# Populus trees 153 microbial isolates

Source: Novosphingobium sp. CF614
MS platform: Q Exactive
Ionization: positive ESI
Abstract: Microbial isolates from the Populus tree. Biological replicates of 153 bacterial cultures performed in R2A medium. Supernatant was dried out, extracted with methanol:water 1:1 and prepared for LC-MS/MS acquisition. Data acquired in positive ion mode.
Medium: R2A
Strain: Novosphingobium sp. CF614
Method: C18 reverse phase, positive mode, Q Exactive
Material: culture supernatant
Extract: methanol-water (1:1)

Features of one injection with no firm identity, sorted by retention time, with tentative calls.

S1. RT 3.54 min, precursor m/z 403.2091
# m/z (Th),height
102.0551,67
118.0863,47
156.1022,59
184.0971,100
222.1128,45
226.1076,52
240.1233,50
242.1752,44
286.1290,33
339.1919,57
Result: Candidate ion formulas, none certain: C18H31N2O8+ 0.41. Fragments with one fitting formula: 156.1022 C8H14NO2+, 118.0863 C5H12NO2+, 102.0551 C4H8NO2+.

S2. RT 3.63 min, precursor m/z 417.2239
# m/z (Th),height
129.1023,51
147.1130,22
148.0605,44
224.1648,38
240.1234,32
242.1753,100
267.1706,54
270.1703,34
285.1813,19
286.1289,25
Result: Tentative composition C19H33N2O8+. The call may need more than this one scan. Confidence 0.54.
Peak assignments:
- 129.1023 C6H13N2O+
- 147.1130 C6H15N2O2+
- 148.0605 C5H10NO4+
- 224.1648 C13H22NO2+
- 240.1234 C12H18NO4+
- 242.1753 C13H24NO3+
- 267.1706 C14H23N2O3+
- 270.1703 C14H24NO4+
- 285.1813 C14H25N2O4+
- 286.1289 C13H20NO6+

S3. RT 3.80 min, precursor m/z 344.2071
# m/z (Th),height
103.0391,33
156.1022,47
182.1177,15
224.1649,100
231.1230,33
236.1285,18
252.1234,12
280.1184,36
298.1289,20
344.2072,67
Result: C17H30NO6+; most likely C17H29NO6 as [M+H]+. No structure assigned. Confidence 0.86.
Peak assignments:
- 103.0391 C4H7O3+
- 156.1022 C8H14NO2+
- 182.1177 C10H16NO2+
- 224.1649 C13H22NO2+
- 231.1230 C11H19O5+
- 344.2072 C17H30NO6+ precursor

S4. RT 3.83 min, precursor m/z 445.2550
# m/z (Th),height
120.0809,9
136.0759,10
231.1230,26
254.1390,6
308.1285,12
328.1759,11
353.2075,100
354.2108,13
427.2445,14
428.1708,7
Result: Candidate ion formulas, none certain: C21H37N2O8+ 0.79. If right, neutral C21H36N2O8, [M+H]+. If C21H37N2O8+: fragment formulas: 427.2445 C21H35N2O7+, 353.2075 C18H29N2O5+, 328.1759 C16H26NO6+, 254.1390 C13H20NO4+, 231.1230 C11H19O5+, 136.0759 C8H10NO+, 120.0809 C8H10N+. Losses from the precursor: H2O to 427.2445.

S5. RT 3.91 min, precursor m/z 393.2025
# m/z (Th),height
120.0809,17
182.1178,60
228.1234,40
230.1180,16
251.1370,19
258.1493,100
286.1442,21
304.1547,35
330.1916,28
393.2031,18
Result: C20H29N2O6+; most likely C20H28N2O6 as [M+H]+. No structure assigned. This scan alone may not settle the call. Confidence 0.88.
Peak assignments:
- 120.0809 C8H10N+
- 182.1178 C10H16NO2+
- 228.1234 C11H18NO4+
- 230.1180 C14H16NO2+
- 258.1493 C16H20NO2+
- 286.1442 C17H20NO3+
- 304.1547 C17H22NO4+
- 393.2031 C20H29N2O6+ precursor

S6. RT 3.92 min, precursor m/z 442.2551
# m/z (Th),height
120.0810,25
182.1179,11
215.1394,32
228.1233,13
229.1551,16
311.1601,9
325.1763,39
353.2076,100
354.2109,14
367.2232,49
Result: Tentative composition C21H36N3O7+. Confidence 0.53.
Peak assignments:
- 120.0810 C8H10N+
- 182.1179 C10H16NO2+
- 215.1394 C10H19N2O3+
- 228.1233 C11H18NO4+
- 229.1551 C11H21N2O3+
- 311.1601 C15H23N2O5+
- 325.1763 C16H25N2O5+
- 353.2076 C18H29N2O5+
- 367.2232 C19H31N2O5+

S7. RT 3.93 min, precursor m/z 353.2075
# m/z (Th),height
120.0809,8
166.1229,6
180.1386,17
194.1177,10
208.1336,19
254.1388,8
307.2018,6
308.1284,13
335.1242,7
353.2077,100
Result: Tentative composition C18H29N2O5+. This scan alone may not settle the call. Confidence 0.84.
Peak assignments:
- 120.0809 C8H10N+
- 166.1229 C10H16NO+
- 180.1386 C11H18NO+
- 194.1177 C11H16NO2+
- 208.1336 C12H18NO2+
- 254.1388 C13H20NO4+
- 307.2018 C17H27N2O3+
- 353.2077 C18H29N2O5+ precursor

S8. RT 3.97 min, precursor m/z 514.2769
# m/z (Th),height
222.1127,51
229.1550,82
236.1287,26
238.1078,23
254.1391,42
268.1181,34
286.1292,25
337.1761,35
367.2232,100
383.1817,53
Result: Candidate ion formulas, none certain: C25H44N3O4S2+ 0.58. If right, neutral C25H43N3O4S2, [M+H]+. If C25H44N3O4S2+: peaks explained: 383.1817 C19H31N2O2S2+, 367.2232 C20H35N2S2+, 337.1761 C18H29N2S2+, 286.1292 C14H24NOS2+, 268.1181 C14H22NS2+, 254.1391 C13H20NO4+, 238.1078 C12H16NO4+, 236.1287 C13H18NO3+, 229.1550 C11H21N2O3+, 222.1127 C12H16NO3+.

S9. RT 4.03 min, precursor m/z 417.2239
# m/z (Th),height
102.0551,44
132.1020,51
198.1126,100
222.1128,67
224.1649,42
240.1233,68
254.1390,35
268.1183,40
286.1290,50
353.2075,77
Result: C19H33N2O8+; most likely C19H32N2O8 as [M+H]+. No structure assigned. This scan alone may not settle the call. Confidence 0.77.
Peak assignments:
- 102.0551 C4H8NO2+
- 132.1020 C6H14NO2+
- 198.1126 C10H16NO3+
- 222.1128 C12H16NO3+
- 224.1649 C13H22NO2+
- 240.1233 C12H18NO4+
- 254.1390 C13H20NO4+
- 268.1183 C13H18NO5+
- 286.1290 C13H20NO6+
- 353.2075 C18H29N2O5+

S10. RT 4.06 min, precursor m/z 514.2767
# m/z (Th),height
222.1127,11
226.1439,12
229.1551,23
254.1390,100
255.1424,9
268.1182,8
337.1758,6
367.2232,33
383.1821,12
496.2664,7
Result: Candidate ion formulas, none certain: C25H44N3O4S2+ 0.63. If right, neutral C25H43N3O4S2, [M+H]+. If C25H44N3O4S2+: fragments: 496.2664 C25H42N3O3S2+, 383.1821 C19H31N2O2S2+, 367.2232 C20H35N2S2+, 337.1758 C18H29N2S2+, 268.1182 C14H22NS2+, 254.1390 C13H20NO4+, 229.1551 C11H21N2O3+, 226.1439 C12H20NO3+, 222.1127 C12H16NO3+.

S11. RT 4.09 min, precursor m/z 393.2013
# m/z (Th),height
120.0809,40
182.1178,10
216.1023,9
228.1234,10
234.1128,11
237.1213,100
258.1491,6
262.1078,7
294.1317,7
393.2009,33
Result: C20H29N2O6+; most likely C20H28N2O6 as [M+H]+. No structure assigned. This scan alone may not settle the call. Confidence 0.87.
Peak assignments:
- 120.0809 C8H10N+
- 182.1178 C10H16NO2+
- 216.1023 C13H14NO2+
- 228.1234 C11H18NO4+
- 234.1128 C13H16NO3+
- 258.1491 C16H20NO2+
- 262.1078 C14H16NO4+
- 393.2009 C20H29N2O6+ precursor

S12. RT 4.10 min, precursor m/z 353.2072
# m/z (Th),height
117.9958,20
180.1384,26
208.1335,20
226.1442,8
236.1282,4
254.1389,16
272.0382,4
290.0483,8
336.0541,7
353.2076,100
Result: Tentative composition C18H29N2O5+. Confidence 0.72.
Peak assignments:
- 180.1384 C11H18NO+
- 208.1335 C12H18NO2+
- 226.1442 C12H20NO3+
- 236.1282 C13H18NO3+
- 254.1389 C13H20NO4+
- 353.2076 C18H29N2O5+ precursor

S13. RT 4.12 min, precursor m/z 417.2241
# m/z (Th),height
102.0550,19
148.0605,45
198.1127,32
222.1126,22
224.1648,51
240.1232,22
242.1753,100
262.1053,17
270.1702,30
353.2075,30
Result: C19H33N2O8+; most likely C19H32N2O8 as [M+H]+. No structure assigned. This scan alone may not settle the call. Confidence 0.72.
Peak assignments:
- 102.0550 C4H8NO2+
- 148.0605 C5H10NO4+
- 198.1127 C10H16NO3+
- 222.1126 C12H16NO3+
- 224.1648 C13H22NO2+
- 240.1232 C12H18NO4+
- 242.1753 C13H24NO3+
- 270.1702 C14H24NO4+
- 353.2075 C18H29N2O5+

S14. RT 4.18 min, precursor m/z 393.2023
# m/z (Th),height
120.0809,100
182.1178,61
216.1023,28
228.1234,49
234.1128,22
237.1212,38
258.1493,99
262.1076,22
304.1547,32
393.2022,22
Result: Tentative composition C20H29N2O6+. Confidence 0.56.
Peak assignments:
- 120.0809 C8H10N+
- 182.1178 C10H16NO2+
- 216.1023 C13H14NO2+
- 228.1234 C11H18NO4+
- 234.1128 C13H16NO3+
- 258.1493 C16H20NO2+
- 262.1076 C14H16NO4+
- 304.1547 C17H22NO4+
- 393.2022 C20H29N2O6+ precursor

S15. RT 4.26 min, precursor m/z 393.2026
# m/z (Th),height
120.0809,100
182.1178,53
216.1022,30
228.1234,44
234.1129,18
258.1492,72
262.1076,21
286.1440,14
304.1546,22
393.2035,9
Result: Tentative composition C20H29N2O6+. Confidence 0.56.
Peak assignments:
- 120.0809 C8H10N+
- 182.1178 C10H16NO2+
- 216.1022 C13H14NO2+
- 228.1234 C11H18NO4+
- 234.1129 C13H16NO3+
- 258.1492 C16H20NO2+
- 262.1076 C14H16NO4+
- 286.1440 C17H20NO3+
- 304.1546 C17H22NO4+
- 393.2035 C20H29N2O6+ precursor

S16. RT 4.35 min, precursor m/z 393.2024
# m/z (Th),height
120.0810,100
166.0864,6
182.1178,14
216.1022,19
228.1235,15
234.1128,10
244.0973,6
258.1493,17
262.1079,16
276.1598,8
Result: Tentative composition C20H29N2O6+. Confidence 0.56.
Peak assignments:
- 120.0810 C8H10N+
- 166.0864 C9H12NO2+
- 182.1178 C10H16NO2+
- 216.1022 C13H14NO2+
- 228.1235 C11H18NO4+
- 234.1128 C13H16NO3+
- 244.0973 C14H14NO3+
- 258.1493 C16H20NO2+
- 262.1079 C14H16NO4+
- 276.1598 C16H22NO3+

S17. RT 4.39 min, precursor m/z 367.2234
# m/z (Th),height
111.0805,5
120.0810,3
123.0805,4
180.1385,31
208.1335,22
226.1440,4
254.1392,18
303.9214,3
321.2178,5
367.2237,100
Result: Tentative composition C19H31N2O5+. Confidence 0.58.
Peak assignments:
- 111.0805 C7H11O+
- 120.0810 C8H10N+
- 123.0805 C8H11O+
- 180.1385 C11H18NO+
- 208.1335 C12H18NO2+
- 226.1440 C12H20NO3+
- 254.1392 C13H20NO4+
- 321.2178 C18H29N2O3+
- 367.2237 C19H31N2O5+ precursor

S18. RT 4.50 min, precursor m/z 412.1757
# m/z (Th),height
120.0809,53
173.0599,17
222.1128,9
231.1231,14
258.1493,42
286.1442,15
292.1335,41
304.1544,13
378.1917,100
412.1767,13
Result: Tentative composition C23H26NO6+. Confidence 0.57.
Peak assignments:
- 120.0809 C8H10N+
- 173.0599 C11H9O2+
- 222.1128 C12H16NO3+
- 231.1231 C11H19O5+
- 258.1493 C16H20NO2+
- 286.1442 C17H20NO3+
- 292.1335 C19H18NO2+
- 304.1544 C17H22NO4+
- 412.1767 C23H26NO6+ precursor

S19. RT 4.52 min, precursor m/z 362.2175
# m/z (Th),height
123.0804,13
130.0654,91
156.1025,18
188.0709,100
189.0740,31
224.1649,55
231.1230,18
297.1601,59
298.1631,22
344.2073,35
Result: C17H32NO7+; most likely C17H31NO7 as [M+H]+. No structure assigned. This scan alone may not settle the call. Confidence 0.79.
Peak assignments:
- 123.0804 C8H11O+
- 130.0654 C9H8N+
- 156.1025 C8H14NO2+
- 188.0709 C11H10NO2+
- 224.1649 C13H22NO2+
- 231.1230 C11H19O5+
- 344.2073 C17H30NO6+

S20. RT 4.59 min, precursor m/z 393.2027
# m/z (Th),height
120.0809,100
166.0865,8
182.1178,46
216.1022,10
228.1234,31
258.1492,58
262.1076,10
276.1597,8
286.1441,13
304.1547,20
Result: Tentative composition C20H29N2O6+. Confidence 0.56.
Peak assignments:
- 120.0809 C8H10N+
- 166.0865 C9H12NO2+
- 182.1178 C10H16NO2+
- 216.1022 C13H14NO2+
- 228.1234 C11H18NO4+
- 258.1492 C16H20NO2+
- 262.1076 C14H16NO4+
- 276.1597 C16H22NO3+
- 286.1441 C17H20NO3+
- 304.1547 C17H22NO4+

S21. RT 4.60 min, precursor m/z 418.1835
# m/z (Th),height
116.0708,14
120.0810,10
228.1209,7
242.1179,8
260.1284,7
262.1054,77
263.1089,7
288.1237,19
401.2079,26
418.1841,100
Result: C20H29NNaO7+; most likely C20H29NO7 as [M+Na]+. No structure assigned. Another ion of the same compound would help confirm this. Confidence 0.87.
Peak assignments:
- 116.0708 C5H10NO2+
- 120.0810 C8H10N+
- 228.1209 C9H19NNaO4+
- 242.1179 C15H16NO2+
- 260.1284 C15H18NO3+
- 262.1054 C12H17NNaO4+
- 288.1237 C16H18NO4+
- 418.1841 C20H29NNaO7+ precursor

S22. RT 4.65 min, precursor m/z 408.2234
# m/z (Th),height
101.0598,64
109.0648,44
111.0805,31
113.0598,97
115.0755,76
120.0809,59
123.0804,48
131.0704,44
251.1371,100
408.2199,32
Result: Tentative composition C18H34NO9+. Confidence 0.76.
Peak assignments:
- 101.0598 C5H9O2+
- 109.0648 C7H9O+
- 111.0805 C7H11O+
- 113.0598 C6H9O2+
- 115.0755 C6H11O2+
- 123.0804 C8H11O+
- 131.0704 C6H11O3+
- 408.2199 C18H34NO9+ precursor

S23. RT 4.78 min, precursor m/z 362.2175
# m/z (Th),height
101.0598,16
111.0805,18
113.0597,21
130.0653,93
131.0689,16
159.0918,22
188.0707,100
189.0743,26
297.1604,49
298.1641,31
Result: Tentative composition C17H32NO7+. This scan alone may not settle the call. Confidence 0.75.
Peak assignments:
- 101.0598 C5H9O2+
- 111.0805 C7H11O+
- 113.0597 C6H9O2+
- 188.0707 C11H10NO2+
- 298.1641 C15H24NO5+

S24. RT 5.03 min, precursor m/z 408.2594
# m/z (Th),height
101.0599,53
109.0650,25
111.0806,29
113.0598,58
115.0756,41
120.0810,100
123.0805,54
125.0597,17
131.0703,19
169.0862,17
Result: Tentative composition C19H38NO8+. Confidence 0.81.
Peak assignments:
- 101.0599 C5H9O2+
- 109.0650 C7H9O+
- 111.0806 C7H11O+
- 113.0598 C6H9O2+
- 115.0756 C6H11O2+
- 123.0805 C8H11O+
- 125.0597 C7H9O2+
- 131.0703 C6H11O3+
- 169.0862 C9H13O3+

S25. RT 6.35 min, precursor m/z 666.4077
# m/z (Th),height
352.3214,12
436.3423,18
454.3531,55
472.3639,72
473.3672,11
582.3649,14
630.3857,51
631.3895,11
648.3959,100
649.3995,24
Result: Losses from the precursor: H2O to 648.3959, 2 H2O to 630.3857.

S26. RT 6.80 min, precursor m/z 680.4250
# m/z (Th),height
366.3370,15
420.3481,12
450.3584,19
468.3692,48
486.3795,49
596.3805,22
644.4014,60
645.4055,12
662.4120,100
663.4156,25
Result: Tentative composition C33H62NO13+. Confidence 0.72.
Peak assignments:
- 366.3370 C23H44NO2+
- 420.3481 C26H46NO3+
- 450.3584 C27H48NO4+
- 468.3692 C27H50NO5+
- 486.3795 C27H52NO6+
- 596.3805 C32H54NO9+
- 644.4014 C33H58NO11+
- 662.4120 C33H60NO12+

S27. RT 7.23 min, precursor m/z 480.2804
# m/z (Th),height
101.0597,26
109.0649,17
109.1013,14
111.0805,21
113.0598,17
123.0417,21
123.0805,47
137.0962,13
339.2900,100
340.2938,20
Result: Fragments with one fitting formula: 137.0962 C9H13O+, 123.0805 C8H11O+, 113.0598 C6H9O2+, 111.0805 C7H11O+, 109.1013 C8H13+, 109.0649 C7H9O+, 101.0597 C5H9O2+.

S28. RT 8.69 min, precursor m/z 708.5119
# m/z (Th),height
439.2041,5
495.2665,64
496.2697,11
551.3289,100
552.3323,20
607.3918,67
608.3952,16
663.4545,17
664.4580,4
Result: Candidate ion formulas, none certain: C44H71NO4P+ 0.14. Losses from the precursor: C2H7N to 663.4545.

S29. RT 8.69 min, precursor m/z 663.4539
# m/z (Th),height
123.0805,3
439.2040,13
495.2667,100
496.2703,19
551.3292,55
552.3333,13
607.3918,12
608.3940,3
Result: Likely Tris(2,4-di-tert-butylphenyl)phosphate, CC(C)(C)c1ccc(OP(=O)(Oc2ccc(C(C)(C)C)cc2C(C)(C)C)Oc2ccc(C(C)(C)C)cc2C(C)(C)C)c(C(C)(C)C)c1 (C42H63O4P, [M+H]+). Confidence 0.83.
Peak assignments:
- 439.2040 C26H32O4P+
- 495.2667 C30H40O4P+
- 551.3292 C34H48O4P+
- 607.3918 C38H56O4P+
Structure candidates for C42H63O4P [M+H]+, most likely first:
- Tris(2,4-di-tert-butylphenyl)phosphate, CC(C)(C)c1ccc(OP(=O)(Oc2ccc(C(C)(C)C)cc2C(C)(C)C)Oc2ccc(C(C)(C)C)cc2C(C)(C)C)c(C(C)(C)C)c1 (0.83)
- something else (0.17)

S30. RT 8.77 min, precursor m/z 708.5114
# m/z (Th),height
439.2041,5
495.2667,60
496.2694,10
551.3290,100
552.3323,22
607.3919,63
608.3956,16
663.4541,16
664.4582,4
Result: Candidate ion formulas, none certain: C44H71NO4P+ 0.14. Losses from the precursor: C2H7N to 663.4541.
